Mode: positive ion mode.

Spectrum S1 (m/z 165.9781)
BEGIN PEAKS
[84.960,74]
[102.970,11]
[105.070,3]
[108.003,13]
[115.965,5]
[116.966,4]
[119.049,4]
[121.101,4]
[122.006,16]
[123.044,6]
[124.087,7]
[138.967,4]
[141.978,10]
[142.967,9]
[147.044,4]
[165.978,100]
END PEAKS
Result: Reads as inorganic or metal-containing ion. (p = 0.80). Eluted at 225 s.

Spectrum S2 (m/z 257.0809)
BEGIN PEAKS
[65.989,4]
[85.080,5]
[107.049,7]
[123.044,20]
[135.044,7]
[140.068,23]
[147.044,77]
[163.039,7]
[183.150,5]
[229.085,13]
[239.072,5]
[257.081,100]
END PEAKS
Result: C15H13O4+; most likely C15H12O4 as [M+H]+. No structure assigned. (p = 0.78). Eluted at 217 s.
Chance of each structure for C15H12O4 [M+H]+: Demethyl medicarpin, Oc1ccc2c(c1)OC1c3ccc(O)cc3OCC21, p=19%; not listed, p=81%
Peak assignments: 107.049: C7H7O+; 123.044: C7H7O2+; 135.044: C8H7O2+; 147.044: C9H7O2+; 163.039: C9H7O3+ (C6H6O lost); 257.081: C15H13O4+ (precursor)

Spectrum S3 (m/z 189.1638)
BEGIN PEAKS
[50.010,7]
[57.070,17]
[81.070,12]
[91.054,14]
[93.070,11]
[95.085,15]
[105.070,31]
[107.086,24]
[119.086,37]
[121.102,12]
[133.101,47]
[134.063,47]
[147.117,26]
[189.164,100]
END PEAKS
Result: The ion is C14H21+. (p = 1.00). Eluted at 239 s.
Chance of each structure for C14H22O [M+H-H2O]+: C=CC=CC=CC=CC(O)CCCCC (in silico), p=5%; not listed, p=95%
Peak assignments: 57.070: C4H9+; 81.070: C6H9+; 91.054: C7H7+ (C7H14 lost); 93.070: C7H9+ (C7H12 lost); 95.085: C7H11+ (C7H10 lost); 105.070: C8H9+ (C6H12 lost); 107.086: C8H11+ (C6H10 lost); 119.086: C9H11+ (C5H10 lost); 121.102: C9H13+ (C5H8 lost); 133.101: C10H13+ (C4H8 lost); 147.117: C11H15+ (C3H6 lost); 189.164: C14H21+ (precursor)

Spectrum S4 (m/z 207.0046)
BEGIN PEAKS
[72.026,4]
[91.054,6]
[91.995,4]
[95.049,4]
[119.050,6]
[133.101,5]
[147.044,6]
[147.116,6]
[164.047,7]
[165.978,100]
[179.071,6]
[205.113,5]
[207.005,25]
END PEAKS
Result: Best ion formula, uncertain: C9H7N2S2+. (p = 0.74). Eluted at 228 s.
Peak assignments: 165.978: C7H4NS2+ (C2H3N lost); 207.005: C9H7N2S2+ (precursor)

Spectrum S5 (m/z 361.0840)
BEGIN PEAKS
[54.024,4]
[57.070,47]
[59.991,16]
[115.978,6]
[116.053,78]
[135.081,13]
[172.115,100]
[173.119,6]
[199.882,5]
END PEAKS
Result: Small ions: 135.081 C9H11O+, 57.070 C4H9+. No confident formula. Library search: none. Eluted at 451 s.

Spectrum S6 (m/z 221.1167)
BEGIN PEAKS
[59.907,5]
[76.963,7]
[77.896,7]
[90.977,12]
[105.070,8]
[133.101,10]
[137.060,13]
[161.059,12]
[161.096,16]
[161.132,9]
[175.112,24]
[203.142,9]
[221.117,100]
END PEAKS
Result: The ion is C13H17O3+. A better scan would help confirm this. (p = 0.95). Eluted at 209 s.
Peak assignments: 105.070: C8H9+; 133.101: C10H13+ (C3H4O3 lost); 137.060: C8H9O2+ (C5H8O lost); 161.059: C10H9O2+ (C3H8O lost); 161.096: C11H13O+ (C2H4O2 lost); 175.112: C12H15O+ (CH2O2 lost); 221.117: C13H17O3+ (precursor)

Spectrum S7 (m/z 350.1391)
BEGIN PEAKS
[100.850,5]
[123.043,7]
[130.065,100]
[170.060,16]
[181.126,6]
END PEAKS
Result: Best ion formula, uncertain: C21H20NO4+. (p = 0.69). Eluted at 263 s.
Peak assignments: 130.065: C9H8N+; 170.060: C11H8NO+

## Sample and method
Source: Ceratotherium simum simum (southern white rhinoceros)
Acquired on: Q Exactive
Sample metadata: method: C18 reverse phase, positive ESI, Q Exactive; material: feces; sex: male; health: healthy; extract: methanol-water (1:1)
Project: SD Zoo - Rhino fecal samples 2019
Accession: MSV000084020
